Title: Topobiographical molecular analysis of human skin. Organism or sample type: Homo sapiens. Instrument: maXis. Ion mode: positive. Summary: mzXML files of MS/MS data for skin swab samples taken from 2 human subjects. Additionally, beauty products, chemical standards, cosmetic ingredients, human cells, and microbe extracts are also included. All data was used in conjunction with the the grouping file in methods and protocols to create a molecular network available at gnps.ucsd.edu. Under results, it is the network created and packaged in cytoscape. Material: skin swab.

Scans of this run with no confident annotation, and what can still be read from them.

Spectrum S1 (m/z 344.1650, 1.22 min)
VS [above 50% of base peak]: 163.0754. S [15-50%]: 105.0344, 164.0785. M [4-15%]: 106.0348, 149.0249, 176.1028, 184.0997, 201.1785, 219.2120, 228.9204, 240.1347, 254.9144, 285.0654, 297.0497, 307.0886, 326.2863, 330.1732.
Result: Main product ions: 163.0754 C10H11O2+, 105.0344 C7H5O+. Ion formula probably C16H26NO7+. (p = 0.81)

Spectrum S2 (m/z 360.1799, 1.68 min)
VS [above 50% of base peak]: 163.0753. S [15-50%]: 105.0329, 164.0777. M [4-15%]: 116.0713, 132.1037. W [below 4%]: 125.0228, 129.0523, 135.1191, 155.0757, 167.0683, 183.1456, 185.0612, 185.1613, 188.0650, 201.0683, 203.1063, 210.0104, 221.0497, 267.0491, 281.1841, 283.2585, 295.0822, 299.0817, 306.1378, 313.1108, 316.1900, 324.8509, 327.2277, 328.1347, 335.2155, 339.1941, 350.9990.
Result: Fragment formulas: 163.0753 C10H11O2+, 105.0329 C7H5O+. Likely Di(propylene glycol) dibenzoate, CC(COCC(C)OC(=O)c1ccccc1)OC(=O)c1ccccc1 or a close isomer (C20H22O5, [M+NH4]+). Class: Benzene and substituted derivatives. (p = 0.78).
Structure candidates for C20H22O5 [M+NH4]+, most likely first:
- 0.30 Di(propylene glycol) dibenzoate, CC(COCC(C)OC(=O)c1ccccc1)OC(=O)c1ccccc1
- 0.14 2-(2-benzoyloxypropoxy)propyl benzoate, CC(COC(=O)c1ccccc1)OCC(C)OC(=O)c1ccccc1
- 0.06 2-(1-benzoyloxypropan-2-yloxy)propyl benzoate, CC(COC(=O)c1ccccc1)OC(C)COC(=O)c1ccccc1
- 0.04 3-(3-benzoyloxypropoxy)propyl benzoate, O=C(OCCCOCCCOC(=O)c1ccccc1)c1ccccc1
- 0.46 other

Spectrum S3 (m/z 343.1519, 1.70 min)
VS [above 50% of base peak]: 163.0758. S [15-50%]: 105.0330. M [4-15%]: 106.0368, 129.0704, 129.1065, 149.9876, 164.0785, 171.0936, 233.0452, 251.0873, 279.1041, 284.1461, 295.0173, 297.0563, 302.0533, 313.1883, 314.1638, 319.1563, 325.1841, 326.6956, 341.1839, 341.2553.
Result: [M+H]+ of C20H22O5; best candidate, uncertain: Di(propylene glycol) dibenzoate, CC(COCC(C)OC(=O)c1ccccc1)OC(=O)c1ccccc1. Class: Benzene and substituted derivatives. A better scan would help confirm this. (p = 0.53).
Structure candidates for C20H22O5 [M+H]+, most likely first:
- 0.53 Di(propylene glycol) dibenzoate, CC(COCC(C)OC(=O)c1ccccc1)OC(=O)c1ccccc1
- 0.18 2-(2-benzoyloxypropoxy)propyl benzoate, CC(COC(=O)c1ccccc1)OCC(C)OC(=O)c1ccccc1
- 0.06 3-(3-benzoyloxypropoxy)propyl benzoate, O=C(OCCCOCCCOC(=O)c1ccccc1)c1ccccc1
- 0.06 2-(1-benzoyloxypropan-2-yloxy)propyl benzoate, CC(COC(=O)c1ccccc1)OC(C)COC(=O)c1ccccc1
- 0.17 other

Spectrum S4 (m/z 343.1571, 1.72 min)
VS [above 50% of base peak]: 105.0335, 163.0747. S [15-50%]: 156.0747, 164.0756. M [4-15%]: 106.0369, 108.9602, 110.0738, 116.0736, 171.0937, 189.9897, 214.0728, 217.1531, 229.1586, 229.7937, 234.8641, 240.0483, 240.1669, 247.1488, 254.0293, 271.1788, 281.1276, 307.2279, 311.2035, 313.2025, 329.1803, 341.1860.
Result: [M+H]+ of C20H22O5; a weak lead is Di(propylene glycol) dibenzoate, CC(COCC(C)OC(=O)c1ccccc1)OC(=O)c1ccccc1 or something close to it. A better scan would help confirm this. (p = 0.68).
Structure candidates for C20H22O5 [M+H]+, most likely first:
- 0.44 Di(propylene glycol) dibenzoate, CC(COCC(C)OC(=O)c1ccccc1)OC(=O)c1ccccc1
- 0.08 2-(2-benzoyloxypropoxy)propyl benzoate, CC(COC(=O)c1ccccc1)OCC(C)OC(=O)c1ccccc1
- 0.07 3-(3-benzoyloxypropoxy)propyl benzoate, O=C(OCCCOCCCOC(=O)c1ccccc1)c1ccccc1
- 0.06 2-(1-benzoyloxypropan-2-yloxy)propyl benzoate, CC(COC(=O)c1ccccc1)OC(C)COC(=O)c1ccccc1
- 0.35 other

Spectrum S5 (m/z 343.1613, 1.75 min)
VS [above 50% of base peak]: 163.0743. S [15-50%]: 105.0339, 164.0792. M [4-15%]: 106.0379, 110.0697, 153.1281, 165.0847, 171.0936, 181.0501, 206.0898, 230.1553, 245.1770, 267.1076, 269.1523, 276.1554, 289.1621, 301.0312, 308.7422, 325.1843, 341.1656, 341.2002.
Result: Ion formula probably C19H23N2O4+. A better scan would help confirm this. (p = 0.54)

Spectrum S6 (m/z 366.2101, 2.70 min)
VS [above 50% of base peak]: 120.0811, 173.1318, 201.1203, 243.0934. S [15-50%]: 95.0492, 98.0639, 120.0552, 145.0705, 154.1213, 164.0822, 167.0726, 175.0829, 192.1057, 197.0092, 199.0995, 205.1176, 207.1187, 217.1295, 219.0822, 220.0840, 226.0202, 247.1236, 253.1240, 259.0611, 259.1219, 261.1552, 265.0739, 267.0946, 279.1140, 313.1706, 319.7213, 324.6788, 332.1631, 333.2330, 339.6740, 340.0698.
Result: Ion formula probably C16H32NO8+. Another ion of the same compound would help confirm this.

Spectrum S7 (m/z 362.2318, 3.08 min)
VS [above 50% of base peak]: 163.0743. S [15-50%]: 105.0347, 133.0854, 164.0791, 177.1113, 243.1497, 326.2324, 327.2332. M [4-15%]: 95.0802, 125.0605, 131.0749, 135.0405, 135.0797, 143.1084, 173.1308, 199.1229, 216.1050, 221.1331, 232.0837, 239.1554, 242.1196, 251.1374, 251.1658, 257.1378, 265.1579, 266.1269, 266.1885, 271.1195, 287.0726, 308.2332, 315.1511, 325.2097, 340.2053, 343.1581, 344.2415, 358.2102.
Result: Fragments: 266.1885 C19H24N+, 163.0743 C10H11O2+, 105.0347 C7H5O+. Ion formula probably C21H32NO4+.

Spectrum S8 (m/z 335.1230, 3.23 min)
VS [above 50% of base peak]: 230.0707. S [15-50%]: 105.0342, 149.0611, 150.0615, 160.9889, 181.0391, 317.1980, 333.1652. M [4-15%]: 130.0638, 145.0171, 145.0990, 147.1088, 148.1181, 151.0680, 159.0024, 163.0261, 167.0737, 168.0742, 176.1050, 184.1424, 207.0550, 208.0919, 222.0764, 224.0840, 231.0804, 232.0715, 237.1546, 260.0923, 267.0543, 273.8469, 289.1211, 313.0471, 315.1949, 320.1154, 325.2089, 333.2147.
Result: Ion formula probably C19H20NaO4+. Another ion of the same compound would help confirm this. Some main peaks are unassigned, so the spectrum may be mixed.

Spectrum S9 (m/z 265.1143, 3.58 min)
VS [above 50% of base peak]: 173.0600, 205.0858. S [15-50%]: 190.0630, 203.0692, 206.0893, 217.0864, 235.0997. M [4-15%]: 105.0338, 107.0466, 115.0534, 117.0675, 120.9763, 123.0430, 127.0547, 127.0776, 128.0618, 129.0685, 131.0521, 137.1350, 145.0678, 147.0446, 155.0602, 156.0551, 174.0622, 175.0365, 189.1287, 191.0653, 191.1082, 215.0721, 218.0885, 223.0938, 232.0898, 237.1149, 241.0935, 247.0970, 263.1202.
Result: Likely metal adduct ion. (p = 0.55)

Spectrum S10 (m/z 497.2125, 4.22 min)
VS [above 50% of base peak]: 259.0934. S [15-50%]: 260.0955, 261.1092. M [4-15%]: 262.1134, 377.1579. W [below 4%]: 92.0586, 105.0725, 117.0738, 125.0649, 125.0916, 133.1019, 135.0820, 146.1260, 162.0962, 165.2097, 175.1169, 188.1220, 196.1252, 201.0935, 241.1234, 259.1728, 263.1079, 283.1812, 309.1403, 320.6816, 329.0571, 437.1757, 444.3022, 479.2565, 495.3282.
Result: Ion formula probably C26H34NaO8+. A better scan would help confirm this. (p = 0.77)

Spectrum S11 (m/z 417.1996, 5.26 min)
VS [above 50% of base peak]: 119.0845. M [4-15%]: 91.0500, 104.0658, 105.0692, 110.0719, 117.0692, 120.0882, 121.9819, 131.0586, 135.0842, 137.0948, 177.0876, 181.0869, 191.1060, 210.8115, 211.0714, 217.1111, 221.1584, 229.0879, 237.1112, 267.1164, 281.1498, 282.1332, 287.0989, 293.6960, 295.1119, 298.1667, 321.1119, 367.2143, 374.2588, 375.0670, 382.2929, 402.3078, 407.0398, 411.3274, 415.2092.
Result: Ion formula probably C25H30NaO4+. Another ion of the same compound would help confirm this. (p = 0.64)

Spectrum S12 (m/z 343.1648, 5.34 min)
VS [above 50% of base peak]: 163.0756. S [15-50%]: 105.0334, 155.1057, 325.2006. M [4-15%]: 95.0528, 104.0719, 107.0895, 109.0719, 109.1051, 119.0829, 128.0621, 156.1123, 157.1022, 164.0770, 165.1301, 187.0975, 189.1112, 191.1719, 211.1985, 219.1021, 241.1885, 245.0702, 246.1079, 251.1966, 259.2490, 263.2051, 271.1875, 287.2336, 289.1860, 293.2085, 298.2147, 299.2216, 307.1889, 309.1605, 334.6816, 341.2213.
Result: Assigned ions: 163.0756 C10H11O2+, 105.0334 C7H5O+. Ion formula probably C19H23N2O4+. (p = 0.63)

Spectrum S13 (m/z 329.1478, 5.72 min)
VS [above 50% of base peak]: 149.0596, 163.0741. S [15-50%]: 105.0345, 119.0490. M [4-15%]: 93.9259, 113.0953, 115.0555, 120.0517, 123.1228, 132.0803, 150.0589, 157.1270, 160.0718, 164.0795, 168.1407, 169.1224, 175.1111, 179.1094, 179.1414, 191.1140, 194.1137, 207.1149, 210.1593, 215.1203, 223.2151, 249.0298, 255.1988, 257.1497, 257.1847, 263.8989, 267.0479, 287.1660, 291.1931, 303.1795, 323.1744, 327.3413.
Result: Ion formula probably C18H21N2O4+. A better scan would help confirm this. (p = 0.72)

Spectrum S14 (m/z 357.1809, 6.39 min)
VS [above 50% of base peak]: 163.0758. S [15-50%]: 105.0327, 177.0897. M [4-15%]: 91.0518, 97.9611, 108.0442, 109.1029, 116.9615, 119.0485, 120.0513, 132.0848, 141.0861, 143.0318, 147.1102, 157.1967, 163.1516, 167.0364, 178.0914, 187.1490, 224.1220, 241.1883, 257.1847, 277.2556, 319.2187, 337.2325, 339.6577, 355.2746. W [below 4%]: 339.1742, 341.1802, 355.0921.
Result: Main product ions: 163.0758 C10H11O2+, 105.0327 C7H5O+. Ion formula probably C20H25N2O4+. (p = 0.81)

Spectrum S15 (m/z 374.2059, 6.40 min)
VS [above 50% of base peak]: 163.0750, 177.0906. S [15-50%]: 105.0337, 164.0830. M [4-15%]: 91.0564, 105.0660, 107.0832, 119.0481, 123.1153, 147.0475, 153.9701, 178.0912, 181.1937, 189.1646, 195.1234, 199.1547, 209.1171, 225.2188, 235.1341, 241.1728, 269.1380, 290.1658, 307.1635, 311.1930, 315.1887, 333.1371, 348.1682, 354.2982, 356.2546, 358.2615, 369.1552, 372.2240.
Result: Ion formula probably C20H28N3O4+. Another ion of the same compound would help confirm this. (p = 0.68)

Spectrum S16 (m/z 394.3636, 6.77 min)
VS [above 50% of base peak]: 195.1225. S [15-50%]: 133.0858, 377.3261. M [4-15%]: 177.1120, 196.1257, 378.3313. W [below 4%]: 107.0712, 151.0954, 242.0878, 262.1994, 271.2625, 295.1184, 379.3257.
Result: Ion formula probably C23H49NNaO2+. Another ion of the same compound would help confirm this.
